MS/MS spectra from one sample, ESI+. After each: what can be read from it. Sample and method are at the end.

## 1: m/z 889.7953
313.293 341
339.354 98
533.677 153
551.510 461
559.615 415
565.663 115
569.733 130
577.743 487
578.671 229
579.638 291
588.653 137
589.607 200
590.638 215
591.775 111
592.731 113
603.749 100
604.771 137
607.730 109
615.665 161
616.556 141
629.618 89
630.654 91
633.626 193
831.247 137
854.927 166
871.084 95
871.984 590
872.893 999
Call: Ion formula probably C55H105N2O6+. Another ion of the same compound would help confirm this. It comes off at 70.5 min.

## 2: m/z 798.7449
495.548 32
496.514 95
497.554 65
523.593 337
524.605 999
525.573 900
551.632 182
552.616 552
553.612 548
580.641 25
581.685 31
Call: Ion formula probably C49H98NO6+. What was isolated is the M+2 isotope of that ion. It comes off at 70.5 min.

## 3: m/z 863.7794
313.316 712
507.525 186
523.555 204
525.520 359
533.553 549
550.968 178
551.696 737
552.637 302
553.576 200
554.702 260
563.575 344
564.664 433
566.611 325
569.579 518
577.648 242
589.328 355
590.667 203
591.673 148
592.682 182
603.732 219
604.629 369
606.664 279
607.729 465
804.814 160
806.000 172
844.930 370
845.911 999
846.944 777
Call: Ion formula probably C53H103N2O6+. Another ion of the same compound would help confirm this. It comes off at 70.4 min.

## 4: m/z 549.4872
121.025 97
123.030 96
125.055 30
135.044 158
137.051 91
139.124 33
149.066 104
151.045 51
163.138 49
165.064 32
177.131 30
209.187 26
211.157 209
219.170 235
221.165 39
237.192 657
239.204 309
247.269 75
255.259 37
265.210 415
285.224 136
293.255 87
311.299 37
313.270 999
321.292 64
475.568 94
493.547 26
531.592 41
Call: Ion formula probably C35H65O4+. This scan alone may not settle the call. Much of the strong signal is not assigned to this ion. It comes off at 70.6 min.

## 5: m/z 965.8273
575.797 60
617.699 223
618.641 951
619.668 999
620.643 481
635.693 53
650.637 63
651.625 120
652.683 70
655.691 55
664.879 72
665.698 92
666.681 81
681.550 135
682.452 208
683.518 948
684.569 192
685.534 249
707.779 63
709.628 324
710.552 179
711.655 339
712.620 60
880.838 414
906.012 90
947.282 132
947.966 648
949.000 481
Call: Ion formula probably C61H109N2O6+. Another ion of the same compound would help confirm this. It comes off at 70.6 min.

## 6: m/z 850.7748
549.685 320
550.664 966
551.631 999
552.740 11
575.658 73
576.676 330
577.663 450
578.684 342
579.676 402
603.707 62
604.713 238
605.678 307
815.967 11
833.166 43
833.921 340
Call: Ion formula probably C53H102NO6+. What was isolated is the M+2 isotope of that ion. It comes off at 70.4 min.

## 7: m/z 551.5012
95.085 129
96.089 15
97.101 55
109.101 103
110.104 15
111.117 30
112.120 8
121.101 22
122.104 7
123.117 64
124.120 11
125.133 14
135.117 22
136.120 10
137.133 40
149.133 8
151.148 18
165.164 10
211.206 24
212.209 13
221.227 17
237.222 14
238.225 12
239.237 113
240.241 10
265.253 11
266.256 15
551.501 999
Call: Ion formula probably C35H67O4+. This scan alone may not settle the call. Estimated probability 0.84. It comes off at 70.5 min.
Assigned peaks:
  551.501 = C35H67O4+ (precursor)
  265.253 = C18H33O+
  239.237 = C16H31O+
  237.222 = C16H29O+
  221.227 = C16H29+
  211.206 = C14H27O+
  165.164 = C12H21+
  151.148 = C11H19+
  149.133 = C11H17+
  137.133 = C10H17+
  135.117 = C10H15+
  125.133 = C9H17+
  123.117 = C9H15+
  121.101 = C9H13+
  111.117 = C8H15+
  109.101 = C8H13+
  97.101 = C7H13+
  95.085 = C7H11+

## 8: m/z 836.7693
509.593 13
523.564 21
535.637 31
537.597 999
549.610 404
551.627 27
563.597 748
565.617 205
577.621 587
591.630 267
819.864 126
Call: The ion is C52H102NO6+. This scan alone may not settle the call. It comes off at 70.7 min.

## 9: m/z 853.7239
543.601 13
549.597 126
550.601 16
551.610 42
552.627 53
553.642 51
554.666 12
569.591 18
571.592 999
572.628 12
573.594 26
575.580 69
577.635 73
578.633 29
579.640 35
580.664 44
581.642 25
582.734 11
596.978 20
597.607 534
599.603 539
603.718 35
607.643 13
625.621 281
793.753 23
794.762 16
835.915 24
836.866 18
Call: The ion is C53H98NaO6+. This scan alone may not settle the call. It comes off at 70.5 min.

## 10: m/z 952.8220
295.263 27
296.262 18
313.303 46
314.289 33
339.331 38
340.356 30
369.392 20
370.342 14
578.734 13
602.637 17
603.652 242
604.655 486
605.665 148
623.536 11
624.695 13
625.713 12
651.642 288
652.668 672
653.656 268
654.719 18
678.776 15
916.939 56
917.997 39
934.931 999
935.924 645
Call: Ion formula probably C61H108NO6+. What was isolated is the M+2 isotope of that ion. It comes off at 70.5 min.

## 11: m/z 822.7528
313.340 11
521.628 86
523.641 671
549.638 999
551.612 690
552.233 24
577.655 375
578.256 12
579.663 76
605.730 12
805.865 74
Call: The ion is C51H100NO6+. This scan alone may not settle the call. It comes off at 70.7 min.

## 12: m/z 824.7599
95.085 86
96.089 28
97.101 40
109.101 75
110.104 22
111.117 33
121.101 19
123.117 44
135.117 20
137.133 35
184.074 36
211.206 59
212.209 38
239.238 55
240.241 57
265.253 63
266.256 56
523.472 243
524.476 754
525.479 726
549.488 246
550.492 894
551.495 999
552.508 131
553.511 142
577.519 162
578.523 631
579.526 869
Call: Ion formula probably C51H100NO6+. What was isolated is the M+2 isotope of that ion. It comes off at 70.3 min.

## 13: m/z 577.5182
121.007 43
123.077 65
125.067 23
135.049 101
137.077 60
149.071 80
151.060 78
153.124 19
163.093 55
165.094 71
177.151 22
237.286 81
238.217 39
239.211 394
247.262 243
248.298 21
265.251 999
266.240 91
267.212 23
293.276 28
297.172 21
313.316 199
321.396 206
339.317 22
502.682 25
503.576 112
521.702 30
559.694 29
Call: Ion formula probably C37H69O4+. It comes off at 70.4 min.

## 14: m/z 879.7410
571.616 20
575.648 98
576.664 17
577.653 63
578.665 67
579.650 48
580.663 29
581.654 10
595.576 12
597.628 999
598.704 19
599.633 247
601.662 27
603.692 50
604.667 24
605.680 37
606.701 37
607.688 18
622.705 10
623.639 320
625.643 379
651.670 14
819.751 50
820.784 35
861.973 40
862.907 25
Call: Ion formula probably C57H99O6+. This scan alone may not settle the call. It comes off at 70.6 min.

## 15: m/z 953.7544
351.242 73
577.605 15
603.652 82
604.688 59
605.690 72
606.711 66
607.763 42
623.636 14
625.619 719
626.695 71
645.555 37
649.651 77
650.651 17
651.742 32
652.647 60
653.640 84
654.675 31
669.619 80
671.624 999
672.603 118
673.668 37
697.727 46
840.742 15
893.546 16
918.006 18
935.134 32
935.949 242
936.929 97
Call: The ion is C61H102NaO6+. This scan alone may not settle the call. It comes off at 70.3 min.

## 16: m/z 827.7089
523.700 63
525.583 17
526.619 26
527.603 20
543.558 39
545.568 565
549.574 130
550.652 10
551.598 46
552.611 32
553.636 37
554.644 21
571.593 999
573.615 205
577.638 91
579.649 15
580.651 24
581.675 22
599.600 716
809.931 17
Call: The ion is C51H96NaO6+. This scan alone may not settle the call. It comes off at 70.4 min.

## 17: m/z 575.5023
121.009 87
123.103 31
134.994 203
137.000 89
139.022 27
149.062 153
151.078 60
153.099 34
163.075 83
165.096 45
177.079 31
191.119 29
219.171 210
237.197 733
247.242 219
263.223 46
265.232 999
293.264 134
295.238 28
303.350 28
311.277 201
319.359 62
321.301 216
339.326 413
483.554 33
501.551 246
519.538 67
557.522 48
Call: Ion formula probably C37H67O4+. Much of the strong signal is not assigned to this ion. It comes off at 70.5 min.

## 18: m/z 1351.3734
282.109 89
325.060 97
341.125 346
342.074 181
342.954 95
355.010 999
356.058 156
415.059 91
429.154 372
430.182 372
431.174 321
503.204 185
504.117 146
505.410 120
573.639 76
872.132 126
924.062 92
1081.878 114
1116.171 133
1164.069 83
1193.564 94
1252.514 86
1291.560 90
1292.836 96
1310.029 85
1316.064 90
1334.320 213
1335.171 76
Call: Reads as siloxane background ion. This scan alone may not settle the call. Estimated probability 0.93. It comes off at 70.6 min.

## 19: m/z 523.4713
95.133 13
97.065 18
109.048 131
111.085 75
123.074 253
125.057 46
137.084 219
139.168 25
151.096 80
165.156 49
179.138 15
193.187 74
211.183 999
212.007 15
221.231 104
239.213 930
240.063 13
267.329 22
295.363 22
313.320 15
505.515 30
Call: The ion is C33H63O4+. This scan alone may not settle the call. It comes off at 70.4 min.

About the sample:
Organism: Homo sapiens
MS platform: LTQ Orbitrap Velos
Study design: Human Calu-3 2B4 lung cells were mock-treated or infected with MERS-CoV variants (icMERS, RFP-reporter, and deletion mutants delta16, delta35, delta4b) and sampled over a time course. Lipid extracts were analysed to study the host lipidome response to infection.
Treatment: mock infection
Method: lipidomics, positive mode
Time: 0 hours
Material: Calu-3 2B4 cells
Dataset: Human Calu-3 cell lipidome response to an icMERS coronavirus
